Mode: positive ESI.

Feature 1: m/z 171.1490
55.0186   2
55.0551   10 = C4H7+
57.0343   4 = C3H5O+
57.0706   2 = C4H9+
67.0549   3 = C5H7+
69.0342   2 = C4H5O+
69.0705   11 = C5H9+
71.0498   4 = C4H7O+
71.0861   1
72.0450   19 = C3H6NO+ loss of C6H13N
79.0548   3 = C6H7+ loss of C3H12N2O
81.0704   4 = C6H9+ loss of C3H10N2O
83.0497   2 = C5H7O+ loss of C4H12N2
83.0860   17 = C6H11+ loss of C3H8N2O
85.0652   2 = C5H9O+ loss of C4H10N2
89.0714   44 = C3H9N2O+ loss of C6H10
93.0703   5 = C7H9+ loss of C2H10N2O
95.0859   6 = C7H11+ loss of C2H8N2O
97.0651   4 = C6H9O+ loss of C3H10N2
97.1015   17 = C7H13+ loss of C2H6N2O
107.0857   8 = C8H11+ loss of CH8N2O
109.1014   3 = C8H13+ loss of CH6N2O
111.0442   3
111.0806   3 = C7H11O+ loss of C2H8N2
111.1171   3 = C8H15+ loss of CH4N2O
113.0962   2
125.0595   1
125.0961   9 = C8H13O+ loss of CH6N2
129.0697   2
135.0803   3
135.1167   8
143.0854   3
153.0545   1
153.0909   5
153.1273   11
171.1490   100 = precursor
Call: Tentatively 3-Cyclohexyl-1,1-dimethylurea, CN(C)C(=O)NC1CCCCC1 (C9H18N2O, [M+H]+). Estimated probability 0.55. Elutes at 8.8 min.
Structure candidates for C9H18N2O [M+H]+, most likely first: 3-Cyclohexyl-1,1-dimethylurea, CN(C)C(=O)NC1CCCCC1: 0.55; not listed: 0.45

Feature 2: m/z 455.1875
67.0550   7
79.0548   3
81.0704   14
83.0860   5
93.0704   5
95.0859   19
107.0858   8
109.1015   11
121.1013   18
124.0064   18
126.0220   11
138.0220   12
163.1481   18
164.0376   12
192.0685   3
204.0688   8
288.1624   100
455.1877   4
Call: The ion is C20H32NaO10+. Another ion of the same compound would help confirm this. Some main peaks are unassigned, so the spectrum may be mixed. Elutes at 8.7 min.

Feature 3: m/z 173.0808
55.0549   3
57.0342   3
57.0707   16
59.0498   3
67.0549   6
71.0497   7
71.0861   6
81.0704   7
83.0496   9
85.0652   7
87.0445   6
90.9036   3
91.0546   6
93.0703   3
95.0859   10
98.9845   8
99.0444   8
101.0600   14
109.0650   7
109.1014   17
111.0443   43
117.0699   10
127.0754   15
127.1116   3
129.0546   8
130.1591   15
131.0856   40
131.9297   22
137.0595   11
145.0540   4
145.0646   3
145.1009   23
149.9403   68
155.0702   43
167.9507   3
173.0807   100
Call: The ion is C8H13O4+. Elutes at 9.0 min.

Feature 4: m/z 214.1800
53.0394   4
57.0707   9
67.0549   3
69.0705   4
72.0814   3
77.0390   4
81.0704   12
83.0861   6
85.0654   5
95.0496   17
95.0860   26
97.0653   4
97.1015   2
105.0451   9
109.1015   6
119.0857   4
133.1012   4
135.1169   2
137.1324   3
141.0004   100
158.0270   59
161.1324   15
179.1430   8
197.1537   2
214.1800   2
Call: The ion is C12H24NO2+. Some main peaks are unassigned, so the spectrum may be mixed. Elutes at 9.0 min.

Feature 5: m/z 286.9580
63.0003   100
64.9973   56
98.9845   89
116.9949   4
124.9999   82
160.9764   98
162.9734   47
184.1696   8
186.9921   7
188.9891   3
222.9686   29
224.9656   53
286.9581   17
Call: Likely formula C6H12Cl3O4P ([M+H]+, ion C6H13Cl3O4P+). The selected precursor is its M+2 isotope peak. Estimated probability 0.89. Elutes at 8.2 min.

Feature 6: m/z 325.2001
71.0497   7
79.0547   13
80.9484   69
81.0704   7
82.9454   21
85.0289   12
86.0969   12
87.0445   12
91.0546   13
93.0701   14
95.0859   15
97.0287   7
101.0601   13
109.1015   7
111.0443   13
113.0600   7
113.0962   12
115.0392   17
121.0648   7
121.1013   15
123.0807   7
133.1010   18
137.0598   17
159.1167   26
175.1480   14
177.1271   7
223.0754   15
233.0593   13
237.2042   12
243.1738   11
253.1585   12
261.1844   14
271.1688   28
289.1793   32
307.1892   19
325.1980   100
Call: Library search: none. Formula: undetermined. Precursor loses 2 H2O to 289.1793, 3 H2O to 271.1688, CH2O2 + H2O to 261.1844. By mass alone: 159.1167 C12H15+, 133.1010 C10H13+, 123.0807 C8H11O+, 121.1013 C9H13+, 121.0648 C8H9O+, 115.0392 C5H7O3+, 113.0962 C7H13O+, 113.0600 C6H9O2+, 111.0443 C6H7O2+, 109.1015 C8H13+, 101.0601 C5H9O2+, 97.0287 C5H5O2+, 95.0859 C7H11+, 93.0701 C7H9+, 91.0546 C7H7+, 87.0445 C4H7O2+, 86.0969 C5H12N+, 85.0289 C4H5O2+, 81.0704 C6H9+, 79.0547 C6H7+, 71.0497 C4H7O+. Possible markers: 91.0546 (benzyl or tropylium), 86.0969 (leucine or isoleucine immonium). Elutes at 9.0 min.

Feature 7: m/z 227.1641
57.0343   9 = C3H5O+
57.0706   11 = C4H9+
67.0549   24 = C5H7+
69.0705   16 = C5H9+
71.0498   16 = C4H7O+
79.0547   11 = C6H7+
81.0704   53 = C6H9+
83.0861   10 = C6H11+
85.0653   16 = C5H9O+
91.0547   12 = C7H7+
93.0702   20 = C7H9+
95.0859   41 = C7H11+
97.0651   18 = C6H9O+
97.1016   12 = C7H13+
107.0858   34 = C8H11+
109.0650   9 = C7H9O+
109.1014   19 = C8H13+
111.0807   18 = C7H11O+
121.1012   30 = C9H13+
123.1171   9 = C9H15+
125.0961   27 = C8H13O+
131.0855   17 = C10H11+ loss of C3H12O3
133.1012   66 = C10H13+ loss of C3H10O3
135.1168   18 = C10H15+ loss of C3H8O3
145.1011   11 = C11H13+ loss of C2H10O3
149.1324   42 = C11H17+ loss of C2H6O3
151.1117   32 = C10H15O+ loss of C3H8O2
153.1273   9 = C10H17O+ loss of C3H6O2
163.1480   40 = C12H19+ loss of CH2O2 + H2O
167.1428   10 = C11H19O+ loss of C2H4O2
173.1324   76 = C13H17+ loss of 3 H2O
181.1584   13 = C12H21O+ loss of CH2O2
191.1429   48 = C13H19O+ loss of 2 H2O
209.1534   100 = C13H21O2+ loss of H2O
210.1851   25
227.1635   11 = precursor
Call: Likely formula C13H22O3 ([M+H]+, ion C13H23O3+). Estimated probability 0.87. Elutes at 8.6 min.
Structure candidates for C13H22O3 [M+H]+, most likely first: tridecane-2,7,12-trione, CC(=O)CCCCC(=O)CCCCC(C)=O: 0.21; not listed: 0.79

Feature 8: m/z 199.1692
55.0550   9 = C4H7+
57.0343   17 = C3H5O+
57.0707   12 = C4H9+
67.0549   17 = C5H7+
69.0706   42 = C5H9+
71.0498   18 = C4H7O+
74.0971   100
79.0548   10 = C6H7+
80.9484   15
81.0704   60 = C6H9+
82.9455   11
83.0861   26 = C6H11+
85.0654   26 = C5H9O+
93.0703   24 = C7H9+
95.0859   31 = C7H11+
97.0652   14 = C6H9O+
97.1016   10 = C7H13+
99.0808   16 = C6H11O+
100.0760   35
107.0858   46 = C8H11+ loss of C4H12O2
109.1014   18 = C8H13+ loss of C4H10O2
111.0441   9
111.1170   27 = C8H15+ loss of C4H8O2
121.1013   48 = C9H13+ loss of C3H10O2
123.1170   48 = C9H15+ loss of C3H8O2
125.0960   9 = C8H13O+ loss of C4H10O
135.1168   28 = C10H15+ loss of C2H8O2
137.1325   8 = C10H17+ loss of C2H6O2
139.0753   10
139.1117   13 = C9H15O+ loss of C3H8O
153.1274   14 = C10H17O+ loss of C2H6O
163.1481   66 = C12H19+ loss of 2 H2O
171.1169   9
181.1223   17
181.1589   10 = C12H21O+ loss of H2O
199.1693   54 = precursor
Call: Likely formula C12H22O2 ([M+H]+, ion C12H23O2+). Estimated probability 0.85. Elutes at 9.1 min.

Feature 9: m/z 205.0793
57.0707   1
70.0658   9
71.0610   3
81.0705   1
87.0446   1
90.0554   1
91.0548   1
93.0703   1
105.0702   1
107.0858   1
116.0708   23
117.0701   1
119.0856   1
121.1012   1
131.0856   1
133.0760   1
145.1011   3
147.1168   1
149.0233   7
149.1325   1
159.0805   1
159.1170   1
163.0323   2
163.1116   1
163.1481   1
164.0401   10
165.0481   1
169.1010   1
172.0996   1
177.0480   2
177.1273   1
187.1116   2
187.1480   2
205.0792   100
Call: Best ion formula, uncertain: C11H13N2S+. This spectrum alone may not be enough to confirm it. Elutes at 9.1 min.

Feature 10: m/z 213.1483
57.0343   12 = C3H5O+
57.0706   11 = C4H9+
67.0549   16 = C5H7+
69.0705   21 = C5H9+
71.0497   13 = C4H7O+
71.0861   37 = C5H11+
79.0547   19 = C6H7+
81.0704   33 = C6H9+
83.0860   26 = C6H11+
85.0653   15 = C5H9O+
88.0761   100
93.0703   30 = C7H9+
95.0859   21 = C7H11+
97.0651   25 = C6H9O+
99.0809   60 = C6H11O+
107.0858   25 = C8H11+
109.1015   19 = C8H13+
111.0806   18 = C7H11O+
119.0856   14 = C9H11+ loss of C3H10O3
121.1013   20 = C9H13+ loss of C3H8O3
125.0962   10 = C8H13O+ loss of C4H8O2
135.1168   16 = C10H15+ loss of C2H6O3
137.0961   11 = C9H13O+ loss of C3H8O2
139.0754   11 = C8H11O2+ loss of C4H10O
139.1116   11 = C9H15O+ loss of C3H6O2
149.1324   51 = C11H17+ loss of CH2O2 + H2O
150.1356   26
153.1273   16 = C10H17O+ loss of C2H4O2
167.1067   10 = C10H15O2+ loss of C2H6O
167.1430   47 = C11H19O+ loss of CH2O2
167.1622   36
168.1463   11
177.1274   27 = C12H17O+ loss of 2 H2O
195.1018   13
195.1379   85 = C12H19O2+ loss of H2O
213.1482   25 = precursor
Call: Likely formula C12H20O3 ([M+H]+, ion C12H21O3+). Estimated probability 0.75. Elutes at 8.9 min.

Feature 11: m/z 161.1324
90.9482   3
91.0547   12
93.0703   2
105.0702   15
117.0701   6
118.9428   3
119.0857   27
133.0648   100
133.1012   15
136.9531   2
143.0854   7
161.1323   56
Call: The ion is C12H17+. Elutes at 9.0 min.

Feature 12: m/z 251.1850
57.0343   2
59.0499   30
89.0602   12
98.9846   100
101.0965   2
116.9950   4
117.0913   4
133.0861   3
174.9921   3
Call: Likely formula C12H26O5 ([M+H]+, ion C12H27O5+). Some main peaks are unassigned, so the spectrum may be mixed. Elutes at 9.0 min.

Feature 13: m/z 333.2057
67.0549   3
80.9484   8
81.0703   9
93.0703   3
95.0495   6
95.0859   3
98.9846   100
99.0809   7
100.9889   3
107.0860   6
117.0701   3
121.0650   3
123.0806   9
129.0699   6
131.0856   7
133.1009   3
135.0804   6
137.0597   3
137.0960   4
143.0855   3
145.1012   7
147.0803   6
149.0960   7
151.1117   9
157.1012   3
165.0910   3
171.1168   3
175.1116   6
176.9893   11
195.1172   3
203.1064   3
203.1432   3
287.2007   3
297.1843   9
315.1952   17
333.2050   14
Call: The ion is C20H29O4+. Some main peaks are unassigned, so the spectrum may be mixed. Elutes at 9.0 min.

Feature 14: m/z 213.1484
57.0343   15 = C3H5O+
57.0706   19 = C4H9+
67.0549   18 = C5H7+
71.0497   17 = C4H7O+
81.0704   18 = C6H9+
83.0861   17 = C6H11+
85.0652   30 = C5H9O+
88.0761   100
93.0703   22 = C7H9+
95.0859   16 = C7H11+
97.0652   11 = C6H9O+
107.0858   18 = C8H11+
109.1015   43 = C8H13+
111.0442   11 = C6H7O2+
111.0807   12 = C7H11O+
119.0856   9 = C9H11+ loss of C3H10O3
121.1013   21 = C9H13+ loss of C3H8O3
123.0806   9 = C8H11O+ loss of C4H10O2
125.0961   10 = C8H13O+ loss of C4H8O2
135.0804   13 = C9H11O+ loss of C3H10O2
135.1168   26 = C10H15+ loss of C2H6O3
137.0959   9 = C9H13O+ loss of C3H8O2
139.1115   11 = C9H15O+ loss of C3H6O2
149.0960   11 = C10H13O+ loss of C2H8O2
149.1324   28 = C11H17+ loss of CH2O2 + H2O
153.0908   12 = C9H13O2+ loss of C3H8O
153.1273   12 = C10H17O+ loss of C2H4O2
159.1166   15 = C12H15+ loss of 3 H2O
167.1067   22 = C10H15O2+ loss of C2H6O
167.1428   26 = C11H19O+ loss of CH2O2
173.1172   9 = C9H17O3+ loss of C3H4
177.0906   12
177.1272   31 = C12H17O+ loss of 2 H2O
195.1014   29
195.1378   74 = C12H19O2+ loss of H2O
213.1482   25 = precursor
Call: Likely formula C12H20O3 ([M+H]+, ion C12H21O3+). Estimated probability 0.86. Elutes at 8.3 min.

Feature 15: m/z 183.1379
55.0550   7 = C4H7+
57.0343   16 = C3H5O+
57.0707   5 = C4H9+
67.0549   19 = C5H7+
69.0706   10 = C5H9+
71.0498   32 = C4H7O+
81.0704   92 = C6H9+
83.0861   9 = C6H11+
85.0654   9 = C5H9O+ loss of C6H10O
91.0547   5 = C7H7+ loss of C4H12O2
93.0703   7 = C7H9+ loss of C4H10O2
95.0860   76 = C7H11+ loss of C4H8O2
97.1016   6 = C7H13+ loss of C4H6O2
99.0445   8 = C5H7O2+ loss of C6H12
105.0339   6
105.0702   8 = C8H9+ loss of C3H10O2
107.0859   9 = C8H11+ loss of C3H8O2
109.0651   5 = C7H9O+ loss of C4H10O
109.1015   11 = C8H13+ loss of C3H6O2
113.9639   10
119.0858   12 = C9H11+ loss of C2H8O2
121.1014   7 = C9H13+ loss of C2H6O2
123.0806   13 = C8H11O+ loss of C3H8O
123.1170   12 = C9H15+ loss of C2H4O2
131.9743   6
137.0961   14 = C9H13O+ loss of C2H6O
137.1324   100 = C10H17+ loss of CH2O2
141.0698   11
141.9584   5
147.1167   18 = C11H15+ loss of 2 H2O
155.0854   5
155.1066   5 = C9H15O2+ loss of C2H4
155.9746   7
165.0910   11
165.1273   26 = C11H17O+ loss of H2O
183.1379   27 = precursor
Call: Likely formula C11H18O2 ([M+H]+, ion C11H19O2+). Estimated probability 0.88. Elutes at 9.1 min.

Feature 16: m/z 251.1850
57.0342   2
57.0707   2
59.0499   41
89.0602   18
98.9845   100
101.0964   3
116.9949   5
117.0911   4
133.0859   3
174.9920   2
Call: Likely formula C12H26O5 ([M+H]+, ion C12H27O5+). Some main peaks are unassigned, so the spectrum may be mixed. Elutes at 8.4 min.

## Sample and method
Organism listed for the study: Bathymodiolus antarcticus|1684310
Mass spectrometer: Q Exactive
Preparation in this study: Gill filament tissue extracts analysed by UPLC-MS/MS on a Q Exactive.
This injection: material: gill filament
Dataset: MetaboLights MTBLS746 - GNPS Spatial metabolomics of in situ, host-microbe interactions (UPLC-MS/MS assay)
